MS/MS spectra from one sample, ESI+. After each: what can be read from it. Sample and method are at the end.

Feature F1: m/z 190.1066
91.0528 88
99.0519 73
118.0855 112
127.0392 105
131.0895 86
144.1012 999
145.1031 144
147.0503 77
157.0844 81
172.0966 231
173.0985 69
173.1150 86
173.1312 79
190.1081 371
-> The ion is C8H16NO4+. Likely class: Carboxylic acids and derivatives. A better scan would help confirm this. (p = 0.98). Observed at 1.9 min.
Fragment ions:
  91.0528 = C7H7+ loss of CH9NO4
  118.0855 = C5H12NO2+ loss of C3H4O2
  127.0392 = C6H7O3+ loss of C2H9NO
  144.1012 = C7H14NO2+ loss of CH2O2
  172.0966 = C8H14NO3+ loss of H2O
  190.1081 = precursor

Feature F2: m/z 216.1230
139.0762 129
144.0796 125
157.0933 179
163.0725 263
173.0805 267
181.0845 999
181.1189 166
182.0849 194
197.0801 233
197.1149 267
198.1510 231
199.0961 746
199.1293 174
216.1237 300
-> The ion is C10H18NO4+. Observed at 2.2 min.

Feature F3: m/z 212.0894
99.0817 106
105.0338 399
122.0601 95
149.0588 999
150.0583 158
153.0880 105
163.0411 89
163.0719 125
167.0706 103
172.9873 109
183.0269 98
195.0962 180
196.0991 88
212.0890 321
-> The ion is C8H15NNaO4+. This ion alone may not settle the call. Observed at 2.0 min.

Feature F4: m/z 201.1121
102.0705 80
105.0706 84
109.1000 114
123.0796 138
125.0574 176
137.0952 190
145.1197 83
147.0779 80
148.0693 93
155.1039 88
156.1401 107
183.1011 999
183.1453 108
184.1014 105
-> C10H17O4+; most likely C10H16O4 as [M+H]+. No structure assigned. (p = 0.82). Observed at 2.0 min.
Fragment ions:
  109.1000 = C8H13+ loss of C2H4O4
  123.0796 = C8H11O+ loss of C2H6O3
  137.0952 = C9H13O+ loss of CH2O2 + H2O
  183.1011 = C10H15O3+ loss of H2O

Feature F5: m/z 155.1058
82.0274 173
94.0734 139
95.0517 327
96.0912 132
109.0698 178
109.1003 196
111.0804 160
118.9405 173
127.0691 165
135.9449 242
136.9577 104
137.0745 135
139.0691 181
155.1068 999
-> Ion formula probably C9H15O2+. A better scan would help confirm this. Observed at 1.7 min.

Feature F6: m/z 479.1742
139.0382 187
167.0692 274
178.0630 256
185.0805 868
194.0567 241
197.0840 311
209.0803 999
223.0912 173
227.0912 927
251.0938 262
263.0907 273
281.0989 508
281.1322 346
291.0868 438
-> [M+H]+ of C20H30O13; probably Kelampayoside A, COc1cc(OC2OC(COC3OCC(O)(CO)C3O)C(O)C(O)C2O)cc(OC)c1OC or a near isomer. Likely class: Organooxygen compounds. (p = 0.84). Observed at 2.0 min.
Fragment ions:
  139.0382 = C7H7O3+
  167.0692 = C9H11O3+
  185.0805 = C9H13O4+
  194.0567 = C10H10O4+•
  209.0803 = C11H13O4+
  227.0912 = C11H15O5+
  263.0907 = C14H15O5+
  281.0989 = C14H17O6+ loss of C6H14O7
Chance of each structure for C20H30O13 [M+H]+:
  Kelampayoside A, COc1cc(OC2OC(COC3OCC(O)(CO)C3O)C(O)C(O)C2O)cc(OC)c1OC: 0.23
  COc1cc(OC2OC(COC3OCC(O)C(O)C3O)C(O)C(O)C2O)cc(OC)c1OC: 0.03
  other: 0.74

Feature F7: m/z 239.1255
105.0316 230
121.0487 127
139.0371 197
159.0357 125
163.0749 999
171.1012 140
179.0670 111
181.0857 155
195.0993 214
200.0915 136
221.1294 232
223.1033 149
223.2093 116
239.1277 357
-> Ion formula probably C11H20NaO4+. Observed at 1.9 min.

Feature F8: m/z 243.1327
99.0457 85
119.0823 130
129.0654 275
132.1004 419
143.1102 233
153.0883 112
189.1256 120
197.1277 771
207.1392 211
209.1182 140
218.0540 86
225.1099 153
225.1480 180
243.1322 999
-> Ion formula probably C11H19N2O4+. Observed at 2.2 min.

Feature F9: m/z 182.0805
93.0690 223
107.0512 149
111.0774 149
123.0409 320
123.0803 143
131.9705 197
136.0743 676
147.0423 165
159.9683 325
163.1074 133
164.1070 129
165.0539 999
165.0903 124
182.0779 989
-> Losses from the precursor: NH3 to 165.0539, H2O + NH3 to 147.0423, CH2O2 to 136.0743. By mass alone: 123.0803 C8H11O+, 93.0690 C7H9+. Observed at 0.8 min.

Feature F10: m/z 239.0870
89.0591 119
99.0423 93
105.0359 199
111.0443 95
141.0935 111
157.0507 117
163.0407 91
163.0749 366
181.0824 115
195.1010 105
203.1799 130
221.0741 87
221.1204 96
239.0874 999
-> By mass alone: 111.0443 C6H7O2+, 89.0591 C4H9O2+. Observed at 1.1 min.

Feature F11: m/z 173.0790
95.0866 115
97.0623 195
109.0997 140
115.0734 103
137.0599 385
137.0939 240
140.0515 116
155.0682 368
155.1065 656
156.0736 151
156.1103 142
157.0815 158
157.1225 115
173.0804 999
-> Losses from the precursor: H2O to 155.0682. Observed at 1.8 min.

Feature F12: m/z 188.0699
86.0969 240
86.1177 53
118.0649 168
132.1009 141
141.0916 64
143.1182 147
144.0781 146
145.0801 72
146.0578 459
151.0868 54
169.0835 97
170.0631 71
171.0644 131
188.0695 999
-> The ion is C11H10NO2+. Observed at 0.8 min.

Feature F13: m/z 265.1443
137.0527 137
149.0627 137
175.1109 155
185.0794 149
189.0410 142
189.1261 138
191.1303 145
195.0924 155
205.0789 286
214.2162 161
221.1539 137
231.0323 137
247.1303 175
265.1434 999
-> The ion is C15H21O4+. A better scan would help confirm this. Observed at 2.2 min.

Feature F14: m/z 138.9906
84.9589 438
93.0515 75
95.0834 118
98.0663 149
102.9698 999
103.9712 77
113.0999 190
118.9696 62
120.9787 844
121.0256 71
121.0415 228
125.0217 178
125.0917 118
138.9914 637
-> Reads as calcium adduct ion (CaCH7O5+). (p = 0.84). Observed at 1.6 min.

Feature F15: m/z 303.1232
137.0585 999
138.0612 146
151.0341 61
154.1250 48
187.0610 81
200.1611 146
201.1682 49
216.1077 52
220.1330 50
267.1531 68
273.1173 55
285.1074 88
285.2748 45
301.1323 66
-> C17H19O5+; most likely C17H18O5 as [M+H]+. No structure assigned. (p = 0.79). Observed at 2.0 min.
Fragment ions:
  137.0585 = C8H9O2+ loss of C9H10O3

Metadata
Source given for the study: Homo sapiens
Acquired on: maXis
Preparation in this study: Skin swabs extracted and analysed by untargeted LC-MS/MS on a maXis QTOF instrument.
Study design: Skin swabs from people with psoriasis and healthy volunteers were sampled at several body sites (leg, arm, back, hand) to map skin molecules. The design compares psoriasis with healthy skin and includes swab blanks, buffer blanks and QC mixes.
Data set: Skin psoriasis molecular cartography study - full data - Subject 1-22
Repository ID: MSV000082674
